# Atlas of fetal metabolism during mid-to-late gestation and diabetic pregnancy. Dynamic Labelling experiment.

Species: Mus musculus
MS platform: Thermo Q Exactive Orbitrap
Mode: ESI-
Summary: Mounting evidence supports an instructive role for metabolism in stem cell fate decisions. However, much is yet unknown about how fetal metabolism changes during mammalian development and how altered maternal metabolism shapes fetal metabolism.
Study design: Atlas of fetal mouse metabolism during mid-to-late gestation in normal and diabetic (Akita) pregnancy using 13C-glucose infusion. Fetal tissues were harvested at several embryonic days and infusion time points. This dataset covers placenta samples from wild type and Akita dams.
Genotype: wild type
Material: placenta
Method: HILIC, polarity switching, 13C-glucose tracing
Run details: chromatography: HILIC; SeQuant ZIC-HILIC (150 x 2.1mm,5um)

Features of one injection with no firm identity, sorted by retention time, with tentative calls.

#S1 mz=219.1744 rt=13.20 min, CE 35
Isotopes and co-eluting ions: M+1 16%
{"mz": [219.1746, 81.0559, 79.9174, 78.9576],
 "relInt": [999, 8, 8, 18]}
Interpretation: Tentative composition C15H23O-.

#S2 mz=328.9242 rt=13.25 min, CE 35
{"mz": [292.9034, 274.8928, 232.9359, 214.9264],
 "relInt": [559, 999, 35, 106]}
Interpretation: Reads as inorganic or metal-containing ion. Estimated probability 0.80.

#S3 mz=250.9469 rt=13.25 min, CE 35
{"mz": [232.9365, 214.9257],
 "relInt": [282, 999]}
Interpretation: Reads as inorganic or metal-containing ion. A better scan would help confirm this. Estimated probability 0.75.

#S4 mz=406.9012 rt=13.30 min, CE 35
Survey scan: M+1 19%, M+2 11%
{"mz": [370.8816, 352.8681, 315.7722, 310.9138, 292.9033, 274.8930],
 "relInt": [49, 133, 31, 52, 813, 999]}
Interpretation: Reads as inorganic or metal-containing ion. Estimated probability 0.80.

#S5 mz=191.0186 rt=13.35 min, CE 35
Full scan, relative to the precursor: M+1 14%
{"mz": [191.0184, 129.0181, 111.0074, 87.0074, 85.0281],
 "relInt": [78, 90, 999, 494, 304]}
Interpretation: Tentative composition C6H7O7-. The call may need more than this one scan.

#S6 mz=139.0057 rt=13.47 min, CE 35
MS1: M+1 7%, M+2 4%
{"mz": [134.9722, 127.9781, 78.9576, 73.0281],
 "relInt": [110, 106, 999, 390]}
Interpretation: Reads as inorganic or metal-containing ion. A better scan would help confirm this. Estimated probability 0.78.

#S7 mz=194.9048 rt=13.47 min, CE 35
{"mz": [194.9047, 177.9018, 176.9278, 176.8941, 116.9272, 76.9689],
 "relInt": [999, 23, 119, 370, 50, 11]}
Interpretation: Reads as inorganic or metal-containing ion. Estimated probability 0.80.

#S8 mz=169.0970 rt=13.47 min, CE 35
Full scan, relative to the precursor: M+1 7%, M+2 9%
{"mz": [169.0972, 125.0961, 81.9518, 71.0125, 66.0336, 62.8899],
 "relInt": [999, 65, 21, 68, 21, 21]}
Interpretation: Tentative composition C8H13N2O2-. The call may need more than this one scan.
